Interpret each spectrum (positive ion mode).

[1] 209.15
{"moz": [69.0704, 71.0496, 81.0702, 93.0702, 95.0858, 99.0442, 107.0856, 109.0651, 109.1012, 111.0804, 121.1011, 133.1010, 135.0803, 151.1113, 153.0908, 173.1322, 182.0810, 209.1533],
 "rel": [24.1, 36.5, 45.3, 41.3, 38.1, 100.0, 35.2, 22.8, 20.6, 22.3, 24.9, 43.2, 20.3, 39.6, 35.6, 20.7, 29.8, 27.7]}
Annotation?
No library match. Formula: undetermined. Small ions: 69.0704 C5H9+. RT = 4.6 min

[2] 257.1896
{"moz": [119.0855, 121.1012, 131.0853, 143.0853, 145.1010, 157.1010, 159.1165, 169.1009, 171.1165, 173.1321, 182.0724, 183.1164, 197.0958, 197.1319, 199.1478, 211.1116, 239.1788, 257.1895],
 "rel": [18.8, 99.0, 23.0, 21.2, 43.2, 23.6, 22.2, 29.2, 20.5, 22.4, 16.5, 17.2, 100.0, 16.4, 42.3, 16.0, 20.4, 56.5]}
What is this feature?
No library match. Formula: undetermined. RT = 4.6 min

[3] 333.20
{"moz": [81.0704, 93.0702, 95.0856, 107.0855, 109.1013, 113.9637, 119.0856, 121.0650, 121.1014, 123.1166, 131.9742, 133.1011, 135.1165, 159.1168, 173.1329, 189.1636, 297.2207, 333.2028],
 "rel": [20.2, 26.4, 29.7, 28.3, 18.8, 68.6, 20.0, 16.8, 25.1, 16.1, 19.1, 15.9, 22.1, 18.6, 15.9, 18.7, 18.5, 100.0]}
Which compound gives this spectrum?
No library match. Formula: undetermined. Small ions: 81.0704 C6H9+. RT = 4.6 min

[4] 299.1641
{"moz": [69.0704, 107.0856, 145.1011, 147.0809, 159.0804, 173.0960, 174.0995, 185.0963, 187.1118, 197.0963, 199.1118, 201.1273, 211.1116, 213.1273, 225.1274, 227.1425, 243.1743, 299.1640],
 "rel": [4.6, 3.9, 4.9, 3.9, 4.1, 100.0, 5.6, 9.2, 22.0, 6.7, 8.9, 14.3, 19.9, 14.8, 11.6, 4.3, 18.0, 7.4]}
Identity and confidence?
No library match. Formula: undetermined. RT = 4.6 min

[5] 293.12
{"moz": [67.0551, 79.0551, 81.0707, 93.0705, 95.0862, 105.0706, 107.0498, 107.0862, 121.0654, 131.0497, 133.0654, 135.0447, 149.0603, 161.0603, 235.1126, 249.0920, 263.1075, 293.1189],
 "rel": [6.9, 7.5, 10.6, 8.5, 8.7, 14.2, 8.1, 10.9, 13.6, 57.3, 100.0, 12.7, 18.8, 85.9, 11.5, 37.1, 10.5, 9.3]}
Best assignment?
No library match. Formula: undetermined. Small ions: 107.0862 C8H11+, 105.0706 C8H9+, 95.0862 C7H11+, 93.0705 C7H9+, 81.0707 C6H9+, 79.0551 C6H7+, 67.0551 C5H7+. RT = 4.6 min

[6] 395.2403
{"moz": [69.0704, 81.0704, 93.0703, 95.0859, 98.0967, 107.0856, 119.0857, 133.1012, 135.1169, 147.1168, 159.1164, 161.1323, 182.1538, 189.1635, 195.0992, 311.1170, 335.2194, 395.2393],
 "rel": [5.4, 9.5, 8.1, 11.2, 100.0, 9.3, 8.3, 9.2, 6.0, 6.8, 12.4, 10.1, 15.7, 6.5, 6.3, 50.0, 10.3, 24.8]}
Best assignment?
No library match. Formula: undetermined. Small ions: 98.0967 C6H12N+, 81.0704 C6H9+, 69.0704 C5H9+. RT = 4.6 min

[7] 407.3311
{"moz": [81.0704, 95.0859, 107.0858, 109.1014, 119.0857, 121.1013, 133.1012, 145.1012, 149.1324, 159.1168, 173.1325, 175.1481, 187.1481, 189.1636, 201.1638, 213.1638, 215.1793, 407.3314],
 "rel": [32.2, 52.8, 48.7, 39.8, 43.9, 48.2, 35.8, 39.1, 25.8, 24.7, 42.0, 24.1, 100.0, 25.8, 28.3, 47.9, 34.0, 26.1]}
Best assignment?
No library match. Formula: undetermined. Small ions: 81.0704 C6H9+. RT = 4.5 min

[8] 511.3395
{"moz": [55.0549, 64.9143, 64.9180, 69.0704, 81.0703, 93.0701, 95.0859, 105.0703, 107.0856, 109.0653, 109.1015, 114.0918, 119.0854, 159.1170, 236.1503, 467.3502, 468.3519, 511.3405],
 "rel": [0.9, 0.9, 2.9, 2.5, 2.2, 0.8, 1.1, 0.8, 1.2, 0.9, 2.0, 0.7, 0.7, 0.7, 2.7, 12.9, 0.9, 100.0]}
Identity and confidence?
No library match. Formula: undetermined. Small ions: 81.0703 C6H9+, 69.0704 C5H9+, 55.0549 C4H7+. RT = 4.6 min

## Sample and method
Source: Euphorbiaceae
Acquired on: Q-Exactive Plus
Preparation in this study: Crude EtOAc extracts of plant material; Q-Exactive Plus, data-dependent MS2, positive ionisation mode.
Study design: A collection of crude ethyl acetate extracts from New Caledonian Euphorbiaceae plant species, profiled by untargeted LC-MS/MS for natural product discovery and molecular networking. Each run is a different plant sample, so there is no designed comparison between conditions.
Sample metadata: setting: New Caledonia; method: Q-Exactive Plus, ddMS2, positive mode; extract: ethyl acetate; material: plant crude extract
Dataset: New Caledonian Euphorbiaceae part1
